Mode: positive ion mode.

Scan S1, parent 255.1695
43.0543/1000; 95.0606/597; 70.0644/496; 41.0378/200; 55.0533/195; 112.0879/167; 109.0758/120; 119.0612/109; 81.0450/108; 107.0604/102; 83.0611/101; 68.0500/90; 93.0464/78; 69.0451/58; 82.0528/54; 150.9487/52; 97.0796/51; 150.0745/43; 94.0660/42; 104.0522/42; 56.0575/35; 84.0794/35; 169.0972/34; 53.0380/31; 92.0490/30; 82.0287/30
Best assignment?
Ion formula C13H23N2O3+; adduct and structure open. A better scan would help confirm this. Eluted at 1.5 min.
Peak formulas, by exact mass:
- 119.0612 = C7H7N2+
- 109.0758 = C6H9N2+
- 107.0604 = C6H7N2+
- 95.0606 = C5H7N2+
- 94.0660 = C6H8N+
- 83.0611 = C4H7N2+
- 81.0450 = C4H5N2+
- 70.0644 = C4H8N+
- 69.0451 = C3H5N2+
- 68.0500 = C4H6N+
- 55.0533 = C4H7+
- 43.0543 = C3H7+
- 41.0378 = C3H5+

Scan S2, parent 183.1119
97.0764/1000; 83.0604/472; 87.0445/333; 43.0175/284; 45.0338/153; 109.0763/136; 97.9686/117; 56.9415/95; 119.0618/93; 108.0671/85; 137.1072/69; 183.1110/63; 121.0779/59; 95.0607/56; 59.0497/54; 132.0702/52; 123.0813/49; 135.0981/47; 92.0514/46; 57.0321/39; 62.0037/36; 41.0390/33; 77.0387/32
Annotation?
Tentative composition C9H15N2O2+. Eluted at 1.5 min.
Peak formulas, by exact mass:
- 183.1110 = precursor
- 137.1072 = C8H13N2+ (loss of CH2O2)
- 123.0813 = C8H11O+ (loss of CH4N2O)
- 109.0763 = C6H9N2+ (loss of C3H6O2)
- 97.0764 = C5H9N2+ (loss of C4H6O2)
- 95.0607 = C5H7N2+ (loss of C4H8O2)
- 87.0445 = C4H7O2+ (loss of C5H8N2)
- 83.0604 = C4H7N2+
- 59.0497 = C3H7O+
- 45.0338 = C2H5O+
- 43.0175 = C2H3O+

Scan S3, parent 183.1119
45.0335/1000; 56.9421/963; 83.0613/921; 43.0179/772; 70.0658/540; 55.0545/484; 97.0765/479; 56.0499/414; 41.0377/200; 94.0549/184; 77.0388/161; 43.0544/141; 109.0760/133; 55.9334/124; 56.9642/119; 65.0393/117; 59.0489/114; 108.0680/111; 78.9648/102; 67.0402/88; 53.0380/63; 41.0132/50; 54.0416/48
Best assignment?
Tentative composition C9H15N2O2+. Eluted at 1.5 min.
Chance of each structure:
- 0.09 C[n+]1ccn(CCCCC(=O)O)c1 as [M]+ (in silico)
- 0.05 4-(2,3-dimethylimidazol-3-ium-1-yl)butanoate, Cc1n(CCCC(=O)[O-])cc[n+]1C as [M]+
- 0.86 something else
Peak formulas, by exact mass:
- 109.0760 = C6H9N2+ (loss of C3H6O2)
- 108.0680 = C6H8N2+•
- 97.0765 = C5H9N2+ (loss of C4H6O2)
- 83.0613 = C4H7N2+
- 77.0388 = C6H5+
- 70.0658 = C4H8N+
- 65.0393 = C5H5+
- 59.0489 = C3H7O+
- 56.0499 = C3H6N+
- 55.0545 = C4H7+
- 53.0380 = C4H5+
- 45.0335 = C2H5O+
- 43.0544 = C3H7+
- 43.0179 = C2H3O+
- 41.0377 = C3H5+

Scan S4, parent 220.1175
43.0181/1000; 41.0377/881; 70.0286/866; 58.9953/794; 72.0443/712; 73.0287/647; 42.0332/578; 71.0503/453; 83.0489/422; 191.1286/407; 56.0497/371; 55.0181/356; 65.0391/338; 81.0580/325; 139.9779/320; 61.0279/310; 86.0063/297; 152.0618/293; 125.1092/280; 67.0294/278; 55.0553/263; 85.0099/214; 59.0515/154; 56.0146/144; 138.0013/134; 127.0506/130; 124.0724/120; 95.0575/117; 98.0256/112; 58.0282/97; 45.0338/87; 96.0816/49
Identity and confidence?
Tentatively pantothenic acid, CC(C)(CO)C(O)C(=O)NCCC(=O)O (C9H17NO5, [M+H]+). Eluted at 1.5 min.
Chance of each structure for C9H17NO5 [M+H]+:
- 0.58 pantothenic acid, CC(C)(CO)C(O)C(=O)NCCC(=O)O
- 0.42 something else
Peak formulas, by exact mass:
- 96.0816 = C6H10N+
- 83.0489 = C5H7O+
- 73.0287 = C3H5O2+
- 72.0443 = C3H6NO+
- 71.0503 = C4H7O+
- 70.0286 = C3H4NO+
- 65.0391 = C5H5+
- 61.0279 = C2H5O2+
- 58.0282 = C2H4NO+
- 56.0497 = C3H6N+
- 55.0553 = C4H7+
- 55.0181 = C3H3O+
- 45.0338 = C2H5O+
- 43.0181 = C2H3O+
- 42.0332 = C2H4N+
- 41.0377 = C3H5+

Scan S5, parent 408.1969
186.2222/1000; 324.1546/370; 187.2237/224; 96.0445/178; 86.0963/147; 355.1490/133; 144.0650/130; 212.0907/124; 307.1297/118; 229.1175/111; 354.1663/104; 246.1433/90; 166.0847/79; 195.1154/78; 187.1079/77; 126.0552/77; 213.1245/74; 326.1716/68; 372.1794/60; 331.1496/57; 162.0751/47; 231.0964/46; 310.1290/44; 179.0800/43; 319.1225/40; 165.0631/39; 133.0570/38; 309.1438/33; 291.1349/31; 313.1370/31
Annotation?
Candidate ion formulas, none certain: C16H30N3O9+ (86% of fragment height). Neutral losses: 3 H2O to 354.1663. Fragments with one fitting formula: 144.0650 C6H10NO3+, 86.0963 C5H12N+. Eluted at 1.5 min.

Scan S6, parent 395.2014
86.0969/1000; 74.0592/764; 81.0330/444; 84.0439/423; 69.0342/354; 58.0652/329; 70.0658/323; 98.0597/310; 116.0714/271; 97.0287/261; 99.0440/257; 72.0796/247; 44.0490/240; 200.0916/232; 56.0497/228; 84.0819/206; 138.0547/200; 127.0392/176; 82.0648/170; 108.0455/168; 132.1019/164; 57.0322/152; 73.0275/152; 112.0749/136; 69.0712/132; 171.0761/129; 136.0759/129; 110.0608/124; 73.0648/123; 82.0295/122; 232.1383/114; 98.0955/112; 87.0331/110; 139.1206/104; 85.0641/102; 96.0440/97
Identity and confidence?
Likely formula C16H30N2O9 ([M+H]+, ion C16H31N2O9+). A better scan would help confirm this. Eluted at 1.5 min.
Peak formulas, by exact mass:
- 200.0916 = C9H14NO4+
- 171.0761 = C7H11N2O3+
- 138.0547 = C7H8NO2+
- 136.0759 = C8H10NO+
- 132.1019 = C6H14NO2+
- 127.0392 = C6H7O3+
- 116.0714 = C5H10NO2+
- 112.0749 = C6H10NO+
- 110.0608 = C6H8NO+
- 108.0455 = C6H6NO+
- 99.0440 = C5H7O2+
- 98.0955 = C6H12N+
- 98.0597 = C5H8NO+
- 97.0287 = C5H5O2+
- 96.0440 = C5H6NO+
- 86.0969 = C5H12N+
- 85.0641 = C5H9O+
- 84.0819 = C5H10N+
- 84.0439 = C4H6NO+
- 82.0648 = C5H8N+
- 82.0295 = C4H4NO+
- 81.0330 = C5H5O+
- 74.0592 = C3H8NO+
- 73.0648 = C4H9O+
- 73.0275 = C3H5O2+
- 70.0658 = C4H8N+
- 69.0342 = C4H5O+
- 58.0652 = C3H8N+
- 56.0497 = C3H6N+
- 44.0490 = C2H6N+

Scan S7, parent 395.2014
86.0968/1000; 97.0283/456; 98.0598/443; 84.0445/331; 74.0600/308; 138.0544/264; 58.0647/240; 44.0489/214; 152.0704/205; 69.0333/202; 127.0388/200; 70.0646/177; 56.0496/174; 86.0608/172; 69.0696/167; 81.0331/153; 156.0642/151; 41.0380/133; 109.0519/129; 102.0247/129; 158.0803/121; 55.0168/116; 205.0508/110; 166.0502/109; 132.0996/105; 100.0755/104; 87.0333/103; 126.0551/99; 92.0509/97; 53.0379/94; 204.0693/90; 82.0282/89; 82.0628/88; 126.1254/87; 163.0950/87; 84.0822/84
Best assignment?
Likely formula C16H30N2O9 ([M+H]+, ion C16H31N2O9+). A better scan would help confirm this. Eluted at 1.6 min.
Peak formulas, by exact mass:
- 205.0508 = C11H9O4+
- 166.0502 = C8H8NO3+
- 158.0803 = C7H12NO3+
- 152.0704 = C8H10NO2+
- 138.0544 = C7H8NO2+
- 127.0388 = C6H7O3+
- 126.0551 = C6H8NO2+
- 109.0519 = C6H7NO+•
- 100.0755 = C5H10NO+
- 98.0598 = C5H8NO+
- 97.0283 = C5H5O2+
- 86.0968 = C5H12N+
- 86.0608 = C4H8NO+
- 84.0445 = C4H6NO+
- 82.0282 = C4H4NO+
- 81.0331 = C5H5O+
- 74.0600 = C3H8NO+
- 70.0646 = C4H8N+
- 69.0696 = C5H9+
- 69.0333 = C4H5O+
- 58.0647 = C3H8N+
- 56.0496 = C3H6N+
- 55.0168 = C3H3O+
- 53.0379 = C4H5+
- 44.0489 = C2H6N+
- 41.0380 = C3H5+

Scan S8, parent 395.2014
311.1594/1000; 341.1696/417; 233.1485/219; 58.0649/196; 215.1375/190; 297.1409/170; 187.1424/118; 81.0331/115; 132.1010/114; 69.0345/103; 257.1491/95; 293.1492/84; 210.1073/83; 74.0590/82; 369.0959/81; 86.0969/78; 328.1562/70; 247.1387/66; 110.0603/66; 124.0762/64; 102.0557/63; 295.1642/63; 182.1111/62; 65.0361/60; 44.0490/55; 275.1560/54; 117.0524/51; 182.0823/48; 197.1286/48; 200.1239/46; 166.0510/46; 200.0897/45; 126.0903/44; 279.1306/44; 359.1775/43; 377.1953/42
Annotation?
Likely formula C16H30N2O9 ([M+H]+, ion C16H31N2O9+). A better scan would help confirm this. Eluted at 1.6 min.
Peak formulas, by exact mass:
- 341.1696 = C16H25N2O6+ (loss of 3 H2O)
- 311.1594 = C15H23N2O5+ (loss of CH8O4)
- 295.1642 = C15H23N2O4+
- 293.1492 = C15H21N2O4+
- 257.1491 = C12H21N2O4+
- 233.1485 = C10H21N2O4+
- 197.1286 = C10H17N2O2+
- 182.0823 = C9H12NO3+
- 166.0510 = C8H8NO3+
- 132.1010 = C6H14NO2+
- 124.0762 = C7H10NO+
- 110.0603 = C6H8NO+
- 102.0557 = C4H8NO2+
- 86.0969 = C5H12N+
- 81.0331 = C5H5O+
- 69.0345 = C4H5O+
- 58.0649 = C3H8N+
- 44.0490 = C2H6N+

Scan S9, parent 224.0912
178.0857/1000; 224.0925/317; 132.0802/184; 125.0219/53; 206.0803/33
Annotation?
Tentatively 2-(carboxymethylamino)-3-phenylpropanoic acid, O=C(O)CNC(Cc1ccccc1)C(=O)O (C11H13NO4, [M+H]+). Class: Carboxylic acids and derivatives. Eluted at 1.6 min.
Chance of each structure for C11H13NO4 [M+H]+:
- 0.51 2-(carboxymethylamino)-3-phenylpropanoic acid, O=C(O)CNC(Cc1ccccc1)C(=O)O
- 0.49 something else
Peak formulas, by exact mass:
- 224.0925 = precursor
- 178.0857 = C10H12NO2+ (loss of CH2O2)
- 132.0802 = C9H10N+ (loss of C2H4O4)

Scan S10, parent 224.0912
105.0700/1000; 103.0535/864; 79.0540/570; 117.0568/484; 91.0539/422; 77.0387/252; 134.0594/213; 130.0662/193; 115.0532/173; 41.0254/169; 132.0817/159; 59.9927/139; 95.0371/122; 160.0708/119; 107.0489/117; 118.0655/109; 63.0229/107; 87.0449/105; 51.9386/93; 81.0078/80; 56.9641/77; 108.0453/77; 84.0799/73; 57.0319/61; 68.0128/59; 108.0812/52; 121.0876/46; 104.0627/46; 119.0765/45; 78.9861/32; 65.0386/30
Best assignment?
Likely formula C11H13NO4 ([M+H]+, ion C11H14NO4+). Eluted at 1.6 min.
Peak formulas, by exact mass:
- 134.0594 = C8H8NO+ (loss of C3H6O3)
- 132.0817 = C9H10N+ (loss of C2H4O4)
- 130.0662 = C9H8N+ (loss of C2H6O4)
- 118.0655 = C8H8N+
- 117.0568 = C8H7N+•
- 108.0812 = C7H10N+
- 108.0453 = C6H6NO+
- 107.0489 = C7H7O+
- 105.0700 = C8H9+
- 103.0535 = C8H7+
- 95.0371 = C5H5NO+•
- 91.0539 = C7H7+
- 87.0449 = C4H7O2+
- 84.0799 = C5H10N+
- 79.0540 = C6H7+
- 77.0387 = C6H5+
- 68.0128 = C3H2NO+
- 63.0229 = C5H3+

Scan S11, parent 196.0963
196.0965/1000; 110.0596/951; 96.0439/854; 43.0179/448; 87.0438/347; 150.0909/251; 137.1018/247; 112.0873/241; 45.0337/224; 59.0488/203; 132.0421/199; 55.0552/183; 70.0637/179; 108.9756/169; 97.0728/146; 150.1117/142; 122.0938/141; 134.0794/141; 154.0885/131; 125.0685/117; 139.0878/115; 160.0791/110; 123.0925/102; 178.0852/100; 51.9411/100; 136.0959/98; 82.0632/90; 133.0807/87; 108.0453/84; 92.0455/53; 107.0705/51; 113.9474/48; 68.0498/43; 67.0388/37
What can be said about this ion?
Likely formula C10H13NO3 ([M+H]+, ion C10H14NO3+). Eluted at 1.6 min.
Peak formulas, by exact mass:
- 196.0965 = precursor
- 150.0909 = C9H12NO+ (loss of CH2O2)
- 110.0596 = C6H8NO+ (loss of C4H6O2)
- 108.0453 = C6H6NO+ (loss of C4H8O2)
- 107.0705 = C4H11O3+ (loss of C6H3N)
- 96.0439 = C5H6NO+
- 87.0438 = C4H7O2+
- 68.0498 = C4H6N+
- 59.0488 = C3H7O+
- 55.0552 = C4H7+
- 45.0337 = C2H5O+
- 43.0179 = C2H3O+

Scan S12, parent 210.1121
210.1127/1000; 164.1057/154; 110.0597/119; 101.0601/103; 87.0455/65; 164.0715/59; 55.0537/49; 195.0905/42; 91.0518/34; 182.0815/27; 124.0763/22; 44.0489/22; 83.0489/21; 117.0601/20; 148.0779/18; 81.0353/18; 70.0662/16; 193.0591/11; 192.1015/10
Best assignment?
Likely formula C11H15NO3 ([M+H]+, ion C11H16NO3+). Eluted at 1.6 min.
Peak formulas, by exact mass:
- 210.1127 = precursor
- 195.0905 = C10H13NO3+•
- 192.1015 = C11H14NO2+ (loss of H2O)
- 182.0815 = C9H12NO3+ (loss of C2H4)
- 164.0715 = C9H10NO2+ (loss of C2H6O)
- 124.0763 = C7H10NO+ (loss of C4H6O2)
- 110.0597 = C6H8NO+
- 101.0601 = C5H9O2+
- 83.0489 = C5H7O+
- 70.0662 = C4H8N+
- 55.0537 = C4H7+
- 44.0489 = C2H6N+

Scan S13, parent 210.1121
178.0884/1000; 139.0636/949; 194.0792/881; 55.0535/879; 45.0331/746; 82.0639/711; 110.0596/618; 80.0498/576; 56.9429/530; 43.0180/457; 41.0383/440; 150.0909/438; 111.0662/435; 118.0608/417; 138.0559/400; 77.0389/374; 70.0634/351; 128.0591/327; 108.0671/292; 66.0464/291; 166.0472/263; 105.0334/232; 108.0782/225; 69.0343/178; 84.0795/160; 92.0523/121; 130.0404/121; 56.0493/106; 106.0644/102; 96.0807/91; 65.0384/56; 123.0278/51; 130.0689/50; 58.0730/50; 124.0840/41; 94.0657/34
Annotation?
Likely formula C11H15NO3 ([M+H]+, ion C11H16NO3+). Eluted at 1.6 min.
Peak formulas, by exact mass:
- 150.0909 = C9H12NO+ (loss of C2H4O2)
- 139.0636 = C7H9NO2+•
- 138.0559 = C7H8NO2+ (loss of C4H8O)
- 130.0404 = C9H6O+•
- 110.0596 = C6H8NO+
- 106.0644 = C7H8N+
- 105.0334 = C7H5O+
- 96.0807 = C6H10N+
- 80.0498 = C5H6N+
- 77.0389 = C6H5+
- 69.0343 = C4H5O+
- 65.0384 = C5H5+
- 56.0493 = C3H6N+
- 55.0535 = C4H7+
- 45.0331 = C2H5O+
- 43.0180 = C2H3O+
- 41.0383 = C3H5+

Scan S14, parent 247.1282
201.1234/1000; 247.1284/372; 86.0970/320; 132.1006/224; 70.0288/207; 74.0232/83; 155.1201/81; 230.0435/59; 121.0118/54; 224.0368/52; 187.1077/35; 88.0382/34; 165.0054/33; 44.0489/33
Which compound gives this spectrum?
Likely formula C10H18N2O5 ([M+H]+, ion C10H19N2O5+). A better scan would help confirm this. Eluted at 1.6 min.
Chance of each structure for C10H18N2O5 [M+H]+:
- 0.32 beta-Aspartylleucine, CC(C)CC(NC(=O)CC(N)C(=O)O)C(=O)O
- 0.68 something else
Peak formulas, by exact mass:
- 247.1284 = precursor
- 201.1234 = C9H17N2O3+ (loss of CH2O2)
- 86.0970 = C5H12N+
- 74.0232 = C2H4NO2+
- 70.0288 = C3H4NO+

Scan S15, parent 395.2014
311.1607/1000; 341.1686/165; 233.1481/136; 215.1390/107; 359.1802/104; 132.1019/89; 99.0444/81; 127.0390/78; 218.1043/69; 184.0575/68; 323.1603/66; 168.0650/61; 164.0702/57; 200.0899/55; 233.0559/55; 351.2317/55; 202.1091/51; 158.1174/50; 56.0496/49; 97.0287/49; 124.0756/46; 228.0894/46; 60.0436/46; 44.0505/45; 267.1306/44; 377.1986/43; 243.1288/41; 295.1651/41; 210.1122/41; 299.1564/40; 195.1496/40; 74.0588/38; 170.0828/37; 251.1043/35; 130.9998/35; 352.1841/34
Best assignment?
Likely formula C16H30N2O9 ([M+H]+, ion C16H31N2O9+). A better scan would help confirm this. Eluted at 1.6 min.
Peak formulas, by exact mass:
- 359.1802 = C16H27N2O7+ (loss of 2 H2O)
- 323.1603 = C16H23N2O5+ (loss of H8O4)
- 311.1607 = C15H23N2O5+ (loss of CH8O4)
- 295.1651 = C15H23N2O4+
- 215.1390 = C10H19N2O3+
- 210.1122 = C11H16NO3+
- 168.0650 = C8H10NO3+
- 164.0702 = C9H10NO2+
- 158.1174 = C8H16NO2+
- 132.1019 = C6H14NO2+
- 127.0390 = C6H7O3+
- 124.0756 = C7H10NO+
- 99.0444 = C5H7O2+
- 97.0287 = C5H5O2+
- 60.0436 = C2H6NO+
- 56.0496 = C3H6N+
- 44.0505 = C2H6N+

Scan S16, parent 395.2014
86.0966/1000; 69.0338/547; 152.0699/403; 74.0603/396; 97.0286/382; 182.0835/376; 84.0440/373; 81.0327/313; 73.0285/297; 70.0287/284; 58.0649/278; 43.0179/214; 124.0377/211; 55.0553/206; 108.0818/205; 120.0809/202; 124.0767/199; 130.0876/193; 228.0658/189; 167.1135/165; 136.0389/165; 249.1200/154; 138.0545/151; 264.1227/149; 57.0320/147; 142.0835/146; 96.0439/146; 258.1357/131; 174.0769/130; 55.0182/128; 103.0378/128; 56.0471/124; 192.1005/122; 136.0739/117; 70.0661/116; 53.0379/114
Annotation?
Likely formula C16H30N2O9 ([M+H]+, ion C16H31N2O9+). A better scan would help confirm this. Eluted at 1.6 min.
Peak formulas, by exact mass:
- 264.1227 = C14H18NO4+
- 258.1357 = C15H18N2O2+•
- 182.0835 = C12H10N2+•
- 174.0769 = C7H12NO4+
- 152.0699 = C8H10NO2+
- 138.0545 = C7H8NO2+
- 136.0389 = C7H6NO2+
- 124.0767 = C7H10NO+
- 120.0809 = C8H10N+
- 108.0818 = C7H10N+
- 97.0286 = C5H5O2+
- 96.0439 = C5H6NO+
- 86.0966 = C5H12N+
- 84.0440 = C4H6NO+
- 81.0327 = C5H5O+
- 74.0603 = C3H8NO+
- 73.0285 = C3H5O2+
- 70.0661 = C4H8N+
- 70.0287 = C3H4NO+
- 69.0338 = C4H5O+
- 58.0649 = C3H8N+
- 55.0553 = C4H7+
- 55.0182 = C3H3O+
- 53.0379 = C4H5+
- 43.0179 = C2H3O+

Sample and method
Source: Penicillium atrosanguineum
Mass spectrometer: 6545 Q-TOF LC/MS
Preparation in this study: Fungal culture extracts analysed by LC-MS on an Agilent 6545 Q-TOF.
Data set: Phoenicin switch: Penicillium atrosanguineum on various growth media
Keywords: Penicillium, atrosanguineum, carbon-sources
